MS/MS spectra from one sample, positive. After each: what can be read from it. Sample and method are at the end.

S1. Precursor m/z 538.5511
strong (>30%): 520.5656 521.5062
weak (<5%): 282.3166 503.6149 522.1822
Reads as inorganic or metal-containing ion. Eluted at 55.2 min.

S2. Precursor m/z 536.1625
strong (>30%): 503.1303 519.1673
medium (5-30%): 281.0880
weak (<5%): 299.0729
Reads as siloxane background ion. This scan alone may not settle the call. Eluted at 55.7 min.

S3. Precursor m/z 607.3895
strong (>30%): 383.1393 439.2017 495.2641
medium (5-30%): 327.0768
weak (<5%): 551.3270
C38H56O4P+; most likely C38H55O4P as [M+H]+. No structure assigned. Class: Organic phosphoric acids and derivatives. Eluted at 55.7 min.
Candidates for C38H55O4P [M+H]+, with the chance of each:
- CC(C)(C)c1ccc(OP(=O)(Oc2ccc(C(C)(C)C)cc2C(C)(C)C)Oc2ccc(C(C)(C)C)cc2C(C)(C)C)cc1 (in silico) (0.16)
- (2-tert-butylphenyl) bis(2,4-ditert-butylphenyl) phosphate, CC(C)(C)c1ccc(OP(=O)(Oc2ccccc2C(C)(C)C)Oc2ccc(C(C)(C)C)cc2C(C)(C)C)c(C(C)(C)C)c1 (0.04)
- not listed (0.80)
Peak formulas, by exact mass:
- m/z 327.0768 C18H16O4P+
- m/z 383.1393 C22H24O4P+
- m/z 439.2017 C26H32O4P+
- m/z 495.2641 C30H40O4P+

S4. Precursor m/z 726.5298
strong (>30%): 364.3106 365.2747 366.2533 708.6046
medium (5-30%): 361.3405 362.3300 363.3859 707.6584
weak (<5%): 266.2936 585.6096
Ion formula probably C41H75NO7P+. What was isolated is the M+2 isotope of that ion. Eluted at 55.8 min.

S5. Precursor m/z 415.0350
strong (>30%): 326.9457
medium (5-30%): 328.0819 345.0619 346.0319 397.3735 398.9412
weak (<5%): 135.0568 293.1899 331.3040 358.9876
Reads as inorganic or metal-containing ion. This scan alone may not settle the call. Eluted at 55.8 min.

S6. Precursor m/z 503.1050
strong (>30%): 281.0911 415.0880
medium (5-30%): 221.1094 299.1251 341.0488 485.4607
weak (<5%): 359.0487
Reads as siloxane background ion. This scan alone may not settle the call. Eluted at 55.8 min.

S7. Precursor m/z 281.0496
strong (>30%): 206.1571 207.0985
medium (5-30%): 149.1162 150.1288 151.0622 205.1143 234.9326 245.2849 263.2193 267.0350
Ion formula probably C13H14ClN2OS+. This scan alone may not settle the call. Eluted at 55.9 min.

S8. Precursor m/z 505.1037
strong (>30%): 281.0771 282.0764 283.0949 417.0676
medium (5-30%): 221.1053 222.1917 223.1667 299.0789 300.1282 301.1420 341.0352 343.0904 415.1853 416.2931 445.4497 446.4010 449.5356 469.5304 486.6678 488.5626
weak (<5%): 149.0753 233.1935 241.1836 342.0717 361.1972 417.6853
Reads as siloxane background ion. This scan alone may not settle the call. Eluted at 56.0 min.

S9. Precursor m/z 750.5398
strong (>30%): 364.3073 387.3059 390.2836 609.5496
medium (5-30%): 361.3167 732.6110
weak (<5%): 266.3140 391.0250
Ion formula probably C43H77NO7P+. Eluted at 56.1 min.

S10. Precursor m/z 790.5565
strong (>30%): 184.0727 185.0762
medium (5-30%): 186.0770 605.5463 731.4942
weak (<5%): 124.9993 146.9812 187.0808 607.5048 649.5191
C42H81NO10P+; most likely C42H80NO10P as [M+H]+. No structure assigned. Class: Glycerophospholipids. This scan alone may not settle the call. Eluted at 56.1 min.
Peak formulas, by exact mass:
- m/z 124.9993 C2H6O4P+
- m/z 184.0727 C5H15NO4P+
- m/z 605.5463 C39H73O4+

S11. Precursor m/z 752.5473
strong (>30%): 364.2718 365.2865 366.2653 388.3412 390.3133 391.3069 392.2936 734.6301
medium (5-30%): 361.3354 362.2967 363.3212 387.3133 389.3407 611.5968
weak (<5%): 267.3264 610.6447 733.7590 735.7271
Ion formula probably C43H77NO7P+. What was isolated is the M+2 isotope of that ion. Eluted at 56.2 min.

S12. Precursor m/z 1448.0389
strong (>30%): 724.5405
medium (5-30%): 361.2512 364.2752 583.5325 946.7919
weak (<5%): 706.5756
Ion formula probably C82H149N2O14P2+. This ion alone may not settle the call. Much of the strong signal is not assigned to this ion. Eluted at 56.2 min.

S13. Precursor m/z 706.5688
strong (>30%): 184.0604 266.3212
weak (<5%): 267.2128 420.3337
Tentatively the lipid PC O-31:0 (C39H80NO7P, [M+H]+). This scan alone may not settle the call. Eluted at 56.2 min.
Peak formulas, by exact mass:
- m/z 184.0604 C8H10NO4+

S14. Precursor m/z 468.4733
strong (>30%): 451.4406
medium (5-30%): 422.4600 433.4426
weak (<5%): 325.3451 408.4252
Ion formula probably C30H62NO2+. This scan alone may not settle the call. Eluted at 56.3 min.

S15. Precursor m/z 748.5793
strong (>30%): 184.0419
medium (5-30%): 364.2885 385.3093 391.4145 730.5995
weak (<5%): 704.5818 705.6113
Ion formula probably C41H83NO8P+. This scan alone may not settle the call. Eluted at 56.5 min.

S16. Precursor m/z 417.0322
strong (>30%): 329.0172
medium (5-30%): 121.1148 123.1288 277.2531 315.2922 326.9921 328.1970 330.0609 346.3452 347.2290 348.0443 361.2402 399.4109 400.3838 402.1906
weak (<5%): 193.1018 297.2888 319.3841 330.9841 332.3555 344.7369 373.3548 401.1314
Reads as inorganic or metal-containing ion. This scan alone may not settle the call. Eluted at 56.5 min.

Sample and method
Sample origin: Homo sapiens
MS platform: LTQ Orbitrap Velos
Treatment: mock infection
Time: 0 h
Method: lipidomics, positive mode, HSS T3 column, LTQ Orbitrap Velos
Extract: MPLEx chloroform phase (lipids)
Material: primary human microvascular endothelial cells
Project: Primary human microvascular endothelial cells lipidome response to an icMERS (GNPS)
